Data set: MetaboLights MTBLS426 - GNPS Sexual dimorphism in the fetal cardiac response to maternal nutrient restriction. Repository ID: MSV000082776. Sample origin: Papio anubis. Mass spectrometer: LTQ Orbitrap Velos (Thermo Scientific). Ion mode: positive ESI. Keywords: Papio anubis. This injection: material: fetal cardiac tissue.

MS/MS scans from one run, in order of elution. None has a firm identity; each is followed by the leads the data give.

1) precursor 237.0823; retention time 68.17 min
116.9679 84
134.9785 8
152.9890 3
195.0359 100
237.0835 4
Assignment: Likely calcium adduct ion: CaC8H21O3S+.

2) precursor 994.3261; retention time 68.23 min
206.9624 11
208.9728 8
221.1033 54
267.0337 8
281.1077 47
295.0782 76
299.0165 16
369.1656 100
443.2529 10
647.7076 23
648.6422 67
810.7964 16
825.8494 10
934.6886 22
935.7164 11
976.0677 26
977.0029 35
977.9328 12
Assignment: Reads as siloxane background ion. This scan alone may not settle the call.

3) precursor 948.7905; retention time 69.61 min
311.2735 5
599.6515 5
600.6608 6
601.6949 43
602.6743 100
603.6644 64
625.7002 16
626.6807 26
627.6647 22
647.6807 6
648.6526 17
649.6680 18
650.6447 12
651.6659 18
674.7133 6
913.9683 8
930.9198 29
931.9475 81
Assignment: Ion formula probably C61H104NO6+. What was isolated is the M+2 isotope of that ion.

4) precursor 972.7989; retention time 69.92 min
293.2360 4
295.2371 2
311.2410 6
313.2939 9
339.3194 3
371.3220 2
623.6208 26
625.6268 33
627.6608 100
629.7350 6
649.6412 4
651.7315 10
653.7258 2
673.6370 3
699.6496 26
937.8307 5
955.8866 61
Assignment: Ion formula probably C63H106NO6+.

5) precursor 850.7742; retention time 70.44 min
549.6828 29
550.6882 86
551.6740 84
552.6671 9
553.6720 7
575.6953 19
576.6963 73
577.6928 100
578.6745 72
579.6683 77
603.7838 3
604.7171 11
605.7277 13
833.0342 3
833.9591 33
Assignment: Ion formula probably C53H102NO6+. What was isolated is the M+2 isotope of that ion.

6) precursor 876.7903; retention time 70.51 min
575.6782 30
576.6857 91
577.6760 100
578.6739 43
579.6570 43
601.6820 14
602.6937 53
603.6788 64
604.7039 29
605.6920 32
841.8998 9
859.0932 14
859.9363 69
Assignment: Ion formula probably C55H104NO6+. What was isolated is the M+2 isotope of that ion.

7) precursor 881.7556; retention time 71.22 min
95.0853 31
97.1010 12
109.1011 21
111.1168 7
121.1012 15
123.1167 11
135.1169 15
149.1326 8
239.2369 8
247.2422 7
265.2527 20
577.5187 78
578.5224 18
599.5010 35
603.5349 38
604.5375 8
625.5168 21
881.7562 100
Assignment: C55H102NaO6+; most likely C55H102O6 as [M+Na]+. No structure assigned.
Assigned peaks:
  95.0853 = C7H11+
  97.1010 = C7H13+
  109.1011 = C8H13+
  111.1168 = C8H15+
  121.1012 = C9H13+
  123.1167 = C9H15+
  135.1169 = C10H15+
  149.1326 = C11H17+
  239.2369 = C16H31O+
  247.2422 = C18H31+
  265.2527 = C18H33O+
  625.5168 = C39H70NaO4+
  881.7562 = C55H102NaO6+ precursor

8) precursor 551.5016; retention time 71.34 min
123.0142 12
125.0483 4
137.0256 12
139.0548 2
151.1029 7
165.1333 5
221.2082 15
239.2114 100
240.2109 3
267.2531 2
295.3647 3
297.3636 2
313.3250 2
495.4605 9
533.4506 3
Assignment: The ion is C35H67O4+. This scan alone may not settle the call. Much of the strong signal is not assigned to this ion.

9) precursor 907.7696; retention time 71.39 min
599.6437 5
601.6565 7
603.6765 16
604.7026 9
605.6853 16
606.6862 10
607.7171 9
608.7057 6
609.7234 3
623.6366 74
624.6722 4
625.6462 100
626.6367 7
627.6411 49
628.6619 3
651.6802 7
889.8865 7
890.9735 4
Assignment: C57H104NaO6+; most likely C57H104O6 as [M+Na]+. No structure assigned. This scan alone may not settle the call.
Assigned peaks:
  603.6765 = C43H87+
  625.6462 = C41H85O3+

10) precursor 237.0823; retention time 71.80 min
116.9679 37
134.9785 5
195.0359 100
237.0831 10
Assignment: Likely calcium adduct ion: CaC8H21O3S+.

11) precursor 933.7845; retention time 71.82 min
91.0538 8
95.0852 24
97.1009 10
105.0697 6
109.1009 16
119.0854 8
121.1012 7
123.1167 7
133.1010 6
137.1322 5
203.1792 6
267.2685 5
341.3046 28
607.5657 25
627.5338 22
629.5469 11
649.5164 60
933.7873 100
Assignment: Ion formula probably C59H106NaO6+.
Assigned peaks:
  91.0538 = C7H7+
  95.0852 = C7H11+
  97.1009 = C7H13+
  105.0697 = C8H9+
  109.1009 = C8H13+
  119.0854 = C9H11+
  121.1012 = C9H13+
  123.1167 = C9H15+
  133.1010 = C10H13+
  137.1322 = C10H17+
  203.1792 = C15H23+
  267.2685 = C18H35O+
  341.3046 = C21H41O3+
  649.5164 = C41H70NaO4+
  933.7873 = C59H106NaO6+ precursor

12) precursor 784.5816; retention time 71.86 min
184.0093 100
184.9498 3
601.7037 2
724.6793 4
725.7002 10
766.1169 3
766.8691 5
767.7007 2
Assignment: Ion formula probably C44H83NO8P+.

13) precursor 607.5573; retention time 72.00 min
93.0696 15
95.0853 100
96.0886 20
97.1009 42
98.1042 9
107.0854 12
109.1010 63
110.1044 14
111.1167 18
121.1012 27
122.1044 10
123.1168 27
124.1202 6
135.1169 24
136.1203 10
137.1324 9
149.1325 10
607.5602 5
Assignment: Fragments with one fitting formula: 149.1325 C11H17+, 137.1324 C10H17+, 135.1169 C10H15+, 123.1168 C9H15+, 121.1012 C9H13+, 111.1167 C8H15+, 109.1010 C8H13+, 107.0854 C8H11+, 97.1009 C7H13+, 95.0853 C7H11+, 93.0696 C7H9+.

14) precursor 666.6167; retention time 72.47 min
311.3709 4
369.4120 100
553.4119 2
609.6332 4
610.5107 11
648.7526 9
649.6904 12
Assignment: Ion formula probably C45H80NO2+. Another ion of the same compound would help confirm this.

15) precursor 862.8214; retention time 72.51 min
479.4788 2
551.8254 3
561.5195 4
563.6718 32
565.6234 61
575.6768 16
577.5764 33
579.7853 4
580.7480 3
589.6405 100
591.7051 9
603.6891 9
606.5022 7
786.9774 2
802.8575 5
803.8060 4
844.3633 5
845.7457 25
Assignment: Ion formula probably C55H108NO5+. This scan alone may not settle the call.

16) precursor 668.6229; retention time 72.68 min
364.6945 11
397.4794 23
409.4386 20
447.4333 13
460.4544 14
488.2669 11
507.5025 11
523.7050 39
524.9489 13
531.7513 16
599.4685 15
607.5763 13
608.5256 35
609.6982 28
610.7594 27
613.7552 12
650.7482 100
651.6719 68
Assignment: Reads as inorganic or metal-containing ion.

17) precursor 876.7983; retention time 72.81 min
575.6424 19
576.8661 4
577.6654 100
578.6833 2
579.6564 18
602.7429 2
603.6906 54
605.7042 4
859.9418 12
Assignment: The ion is C55H106NO6+. This scan alone may not settle the call.

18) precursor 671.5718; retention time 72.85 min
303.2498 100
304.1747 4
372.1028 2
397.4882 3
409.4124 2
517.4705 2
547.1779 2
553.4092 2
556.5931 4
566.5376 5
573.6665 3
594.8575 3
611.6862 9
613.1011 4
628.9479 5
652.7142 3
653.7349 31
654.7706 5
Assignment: The ion is C45H76NaO2+. This scan alone may not settle the call. Much of the strong signal is not assigned to this ion.

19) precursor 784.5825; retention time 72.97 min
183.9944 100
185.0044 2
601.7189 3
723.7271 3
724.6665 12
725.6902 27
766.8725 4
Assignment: Likely the lipid PC 36:3 (C44H82NO8P, [M+H]+).

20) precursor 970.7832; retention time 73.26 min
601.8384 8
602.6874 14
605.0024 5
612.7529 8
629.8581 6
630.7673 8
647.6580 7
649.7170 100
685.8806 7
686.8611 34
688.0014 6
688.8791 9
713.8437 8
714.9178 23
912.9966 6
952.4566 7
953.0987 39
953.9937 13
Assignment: Ion formula probably C63H104NO6+.

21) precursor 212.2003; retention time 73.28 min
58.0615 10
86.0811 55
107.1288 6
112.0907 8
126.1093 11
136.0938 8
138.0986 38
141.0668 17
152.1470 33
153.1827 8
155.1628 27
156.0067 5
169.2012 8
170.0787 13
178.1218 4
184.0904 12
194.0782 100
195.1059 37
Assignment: Ion formula probably C13H26NO+. Much of the strong signal is not assigned to this ion.

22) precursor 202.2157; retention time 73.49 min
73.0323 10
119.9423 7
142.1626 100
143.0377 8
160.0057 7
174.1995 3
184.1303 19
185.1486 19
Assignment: Ion formula probably C12H28NO+. Much of the strong signal is not assigned to this ion.

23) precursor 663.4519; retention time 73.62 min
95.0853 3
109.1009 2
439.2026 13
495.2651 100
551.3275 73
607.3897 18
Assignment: [M+H]+ of C42H63O4P, probably Tris(2,4-di-tert-butylphenyl)phosphate, CC(C)(C)c1ccc(OP(=O)(Oc2ccc(C(C)(C)C)cc2C(C)(C)C)Oc2ccc(C(C)(C)C)cc2C(C)(C)C)c(C(C)(C)C)c1. Likely class: Organic phosphoric acids and derivatives.
Assigned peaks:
  439.2026 = C26H32O4P+
  495.2651 = C30H40O4P+
  551.3275 = C34H48O4P+
  607.3897 = C38H56O4P+ (C4H8 lost)
Structure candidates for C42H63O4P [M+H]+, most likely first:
  Tris(2,4-di-tert-butylphenyl)phosphate, CC(C)(C)c1ccc(OP(=O)(Oc2ccc(C(C)(C)C)cc2C(C)(C)C)Oc2ccc(C(C)(C)C)cc2C(C)(C)C)c(C(C)(C)C)c1 (80%)
  tris(3,5-ditert-butylphenyl) phosphate, CC(C)(C)c1cc(OP(=O)(Oc2cc(C(C)(C)C)cc(C(C)(C)C)c2)Oc2cc(C(C)(C)C)cc(C(C)(C)C)c2)cc(C(C)(C)C)c1 (4%)
  something else (16%)

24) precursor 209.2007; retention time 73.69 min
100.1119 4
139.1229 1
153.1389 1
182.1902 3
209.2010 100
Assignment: C13H25N2+; most likely C13H24N2 as [M+H]+. No structure assigned.
Assigned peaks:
  100.1119 = C6H14N+
  139.1229 = C8H15N2+ (C5H10 lost)
  153.1389 = C9H17N2+ (C4H8 lost)
  182.1902 = C12H24N+ (HCN lost)
  209.2010 = C13H25N2+ precursor

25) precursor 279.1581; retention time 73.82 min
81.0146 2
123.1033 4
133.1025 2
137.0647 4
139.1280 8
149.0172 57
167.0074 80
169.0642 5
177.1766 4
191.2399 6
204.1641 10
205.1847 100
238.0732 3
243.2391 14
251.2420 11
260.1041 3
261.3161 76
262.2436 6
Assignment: The ion is C16H23O4+. This scan alone may not settle the call. Much of the strong signal is not assigned to this ion.
